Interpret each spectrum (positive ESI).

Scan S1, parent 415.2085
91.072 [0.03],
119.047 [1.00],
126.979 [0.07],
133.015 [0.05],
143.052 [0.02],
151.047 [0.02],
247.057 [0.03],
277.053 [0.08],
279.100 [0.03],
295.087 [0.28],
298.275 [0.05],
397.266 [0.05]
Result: Ion formula probably C24H31O6+. This scan alone may not settle the call. Some main peaks are unassigned, so the spectrum may be mixed. RT 1930 s.

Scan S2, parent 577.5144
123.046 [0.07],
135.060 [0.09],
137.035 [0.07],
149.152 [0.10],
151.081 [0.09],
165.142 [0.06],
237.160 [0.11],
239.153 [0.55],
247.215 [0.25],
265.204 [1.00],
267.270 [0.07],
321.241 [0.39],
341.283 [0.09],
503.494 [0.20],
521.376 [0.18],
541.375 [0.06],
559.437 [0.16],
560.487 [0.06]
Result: Ion formula probably C37H69O4+. This scan alone may not settle the call. RT 1931 s.

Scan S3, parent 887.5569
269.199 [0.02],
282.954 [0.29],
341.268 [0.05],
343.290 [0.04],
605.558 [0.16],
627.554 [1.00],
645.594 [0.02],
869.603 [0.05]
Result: Likely formula C45H85O13P ([M+Na]+, ion C45H85NaO13P+). Likely class: Glycerophospholipids. This scan alone may not settle the call. (p = 0.85). RT 1935 s.

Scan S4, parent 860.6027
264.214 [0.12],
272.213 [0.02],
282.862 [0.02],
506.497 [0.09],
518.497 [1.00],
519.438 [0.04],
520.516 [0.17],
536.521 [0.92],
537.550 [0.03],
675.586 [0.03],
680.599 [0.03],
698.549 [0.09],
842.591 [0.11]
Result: The ion is C46H86NO13+. This scan alone may not settle the call. RT 1943 s.

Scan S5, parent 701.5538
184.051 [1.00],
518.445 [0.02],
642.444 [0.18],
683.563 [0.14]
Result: Likely formula C39H77N2O6P ([M+H]+, ion C39H78N2O6P+). Likely class: Sphingolipids. This scan alone may not settle the call. (p = 0.81). RT 1953 s.

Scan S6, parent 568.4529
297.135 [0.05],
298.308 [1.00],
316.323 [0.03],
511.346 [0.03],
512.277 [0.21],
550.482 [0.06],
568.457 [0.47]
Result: Ranked ion formulas (unconfirmed): C33H62NO6+ (42% of fragment height). RT 1955 s.

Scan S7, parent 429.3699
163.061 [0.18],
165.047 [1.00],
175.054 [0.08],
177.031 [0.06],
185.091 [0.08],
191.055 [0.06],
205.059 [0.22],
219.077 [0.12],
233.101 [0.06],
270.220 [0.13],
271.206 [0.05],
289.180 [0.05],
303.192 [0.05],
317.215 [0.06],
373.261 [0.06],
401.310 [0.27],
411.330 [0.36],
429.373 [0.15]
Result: Ion formula probably C29H49O2+. This scan alone may not settle the call. Some main peaks are unassigned, so the spectrum may be mixed. RT 1959 s.

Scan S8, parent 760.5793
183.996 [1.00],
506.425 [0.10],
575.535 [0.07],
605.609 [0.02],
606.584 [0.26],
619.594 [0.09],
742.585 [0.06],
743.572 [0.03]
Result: Ion formula probably C42H83NO8P+. This scan alone may not settle the call. RT 1960 s.

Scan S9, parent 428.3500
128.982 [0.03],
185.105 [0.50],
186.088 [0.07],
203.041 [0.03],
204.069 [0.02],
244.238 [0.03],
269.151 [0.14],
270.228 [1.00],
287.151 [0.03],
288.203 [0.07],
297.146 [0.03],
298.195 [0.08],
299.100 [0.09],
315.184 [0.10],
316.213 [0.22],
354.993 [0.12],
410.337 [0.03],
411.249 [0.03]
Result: Ion formula probably C28H46NO2+. This scan alone may not settle the call. Some main peaks are unassigned, so the spectrum may be mixed. RT 1961 s.

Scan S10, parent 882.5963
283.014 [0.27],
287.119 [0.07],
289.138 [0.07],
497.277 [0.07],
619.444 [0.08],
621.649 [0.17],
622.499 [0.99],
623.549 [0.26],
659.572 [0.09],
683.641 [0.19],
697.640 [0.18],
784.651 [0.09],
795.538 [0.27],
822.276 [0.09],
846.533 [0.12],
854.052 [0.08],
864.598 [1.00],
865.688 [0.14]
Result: Ion formula probably C52H85NO8P+. This scan alone may not settle the call. RT 1983 s.

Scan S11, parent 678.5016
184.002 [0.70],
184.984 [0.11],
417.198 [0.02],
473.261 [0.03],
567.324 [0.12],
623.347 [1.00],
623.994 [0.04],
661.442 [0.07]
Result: The ion is C36H73NO8P+. Some main peaks are unassigned, so the spectrum may be mixed. RT 1985 s.

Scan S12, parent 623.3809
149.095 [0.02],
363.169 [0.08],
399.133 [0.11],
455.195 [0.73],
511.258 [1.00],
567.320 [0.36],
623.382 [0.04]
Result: Losses from the precursor: C4H8 to 567.320. Ranked ion formulas (unconfirmed): C38H56O5P+ (97% of fragment height). RT 1985 s.

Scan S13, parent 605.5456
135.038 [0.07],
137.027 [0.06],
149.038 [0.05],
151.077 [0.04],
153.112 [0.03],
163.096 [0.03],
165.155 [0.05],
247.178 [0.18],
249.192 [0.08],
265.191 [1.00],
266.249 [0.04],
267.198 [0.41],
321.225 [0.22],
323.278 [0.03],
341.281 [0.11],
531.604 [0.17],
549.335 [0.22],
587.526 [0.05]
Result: The ion is C39H73O4+. This scan alone may not settle the call. RT 1992 s.

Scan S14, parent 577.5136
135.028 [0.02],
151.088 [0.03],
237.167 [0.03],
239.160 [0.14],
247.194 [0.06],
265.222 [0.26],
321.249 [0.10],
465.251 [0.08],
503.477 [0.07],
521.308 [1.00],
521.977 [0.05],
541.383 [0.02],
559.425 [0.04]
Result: Ion formula probably C37H69O4+. This scan alone may not settle the call. Some main peaks are unassigned, so the spectrum may be mixed. RT 1994 s.

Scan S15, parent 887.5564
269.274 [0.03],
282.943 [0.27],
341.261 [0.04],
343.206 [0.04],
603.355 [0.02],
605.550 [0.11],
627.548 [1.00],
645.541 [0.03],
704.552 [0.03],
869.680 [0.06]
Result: The ion is C45H85NaO13P+. This scan alone may not settle the call. RT 2000 s.

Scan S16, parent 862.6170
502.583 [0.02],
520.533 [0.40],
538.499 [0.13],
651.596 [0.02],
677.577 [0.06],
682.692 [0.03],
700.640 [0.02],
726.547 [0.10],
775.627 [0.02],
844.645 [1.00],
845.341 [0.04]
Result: Ion formula probably C46H88NO13+. This scan alone may not settle the call. Some main peaks are unassigned, so the spectrum may be mixed. RT 2008 s.

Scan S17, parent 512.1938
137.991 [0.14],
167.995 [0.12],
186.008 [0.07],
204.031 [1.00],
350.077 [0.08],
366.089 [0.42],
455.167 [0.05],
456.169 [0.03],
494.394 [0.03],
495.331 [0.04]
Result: The ion is C20H34NO14+. This scan alone may not settle the call. Some main peaks are unassigned, so the spectrum may be mixed. RT 2010 s.

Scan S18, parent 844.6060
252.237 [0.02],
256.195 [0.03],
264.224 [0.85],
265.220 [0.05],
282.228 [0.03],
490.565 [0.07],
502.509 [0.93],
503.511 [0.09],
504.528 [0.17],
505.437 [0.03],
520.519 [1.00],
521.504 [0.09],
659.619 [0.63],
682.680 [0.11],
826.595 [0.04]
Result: Likely the lipid Hex2Cer 34:1;O2 (C46H87NO13, [M+H-H2O]+). This scan alone may not settle the call. (p = 0.71). RT 2014 s.
Peaks:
  659.619 = C43H81NO3+•

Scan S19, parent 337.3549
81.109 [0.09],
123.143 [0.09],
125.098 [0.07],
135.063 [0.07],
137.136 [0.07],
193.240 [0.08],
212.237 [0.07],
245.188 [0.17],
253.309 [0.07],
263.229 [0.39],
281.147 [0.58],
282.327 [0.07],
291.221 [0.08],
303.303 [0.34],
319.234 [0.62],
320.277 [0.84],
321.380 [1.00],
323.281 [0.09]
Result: Ion formula probably C22H45N2+. This scan alone may not settle the call. Some main peaks are unassigned, so the spectrum may be mixed. RT 2045 s.

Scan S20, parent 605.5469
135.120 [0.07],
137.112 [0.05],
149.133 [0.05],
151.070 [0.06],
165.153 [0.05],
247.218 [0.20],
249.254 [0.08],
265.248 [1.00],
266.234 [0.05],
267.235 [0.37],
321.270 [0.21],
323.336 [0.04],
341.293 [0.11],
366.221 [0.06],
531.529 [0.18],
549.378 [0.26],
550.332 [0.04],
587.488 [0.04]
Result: Ion formula probably C39H73O4+. This scan alone may not settle the call. RT 2053 s.

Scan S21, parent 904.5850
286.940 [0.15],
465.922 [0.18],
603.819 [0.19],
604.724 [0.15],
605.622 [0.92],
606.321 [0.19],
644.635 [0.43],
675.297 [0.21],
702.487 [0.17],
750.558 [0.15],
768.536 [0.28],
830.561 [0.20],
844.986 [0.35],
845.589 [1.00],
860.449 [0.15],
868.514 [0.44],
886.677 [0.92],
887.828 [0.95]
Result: Ion formula probably C47H87NO13P+. RT 2054 s.

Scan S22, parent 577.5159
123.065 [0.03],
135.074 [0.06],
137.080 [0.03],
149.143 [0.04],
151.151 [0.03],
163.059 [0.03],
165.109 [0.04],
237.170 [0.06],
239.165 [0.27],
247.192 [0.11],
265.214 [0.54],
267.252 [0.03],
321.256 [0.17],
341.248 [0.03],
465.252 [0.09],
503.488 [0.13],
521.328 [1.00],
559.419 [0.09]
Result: Ion formula probably C37H69O4+. This scan alone may not settle the call. RT 2056 s.

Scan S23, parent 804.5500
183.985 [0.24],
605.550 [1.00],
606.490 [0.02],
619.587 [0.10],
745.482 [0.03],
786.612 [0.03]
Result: Tentatively the lipid PC 38:7 (C46H78NO8P, [M+H]+). This scan alone may not settle the call. (p = 0.56). RT 2060 s.
Peaks:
  605.550 = C42H71NO+•

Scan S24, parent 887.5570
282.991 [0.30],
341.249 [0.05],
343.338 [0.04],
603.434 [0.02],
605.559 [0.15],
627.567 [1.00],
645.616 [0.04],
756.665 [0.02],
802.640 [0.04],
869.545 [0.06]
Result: Likely the lipid PI 38:4 (C47H83O13P, [M+H]+). This scan alone may not settle the call. (p = 0.74). RT 2061 s.
Peaks:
  605.559 = C36H78O4P+
  627.567 = C42H75O3+
  869.545 = C47H82O12P+

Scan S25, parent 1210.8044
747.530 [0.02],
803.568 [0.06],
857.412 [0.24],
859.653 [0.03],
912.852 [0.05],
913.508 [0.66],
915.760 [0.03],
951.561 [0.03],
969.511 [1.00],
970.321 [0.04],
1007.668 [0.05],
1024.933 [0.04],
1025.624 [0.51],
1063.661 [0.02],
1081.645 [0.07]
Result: Ion formula probably C61H109N11NaO12+. RT 2078 s.

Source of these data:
Organism: Homo sapiens
Instrument: LTQ Orbitrap Velos
Preparation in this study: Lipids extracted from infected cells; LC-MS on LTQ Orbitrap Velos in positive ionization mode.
Material: cells
Time: 12 h post-infection
Strain: 2B4
Method: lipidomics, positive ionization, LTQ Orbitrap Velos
Dose: MOI 5
Treatment: icSARS-CoV infection
Project: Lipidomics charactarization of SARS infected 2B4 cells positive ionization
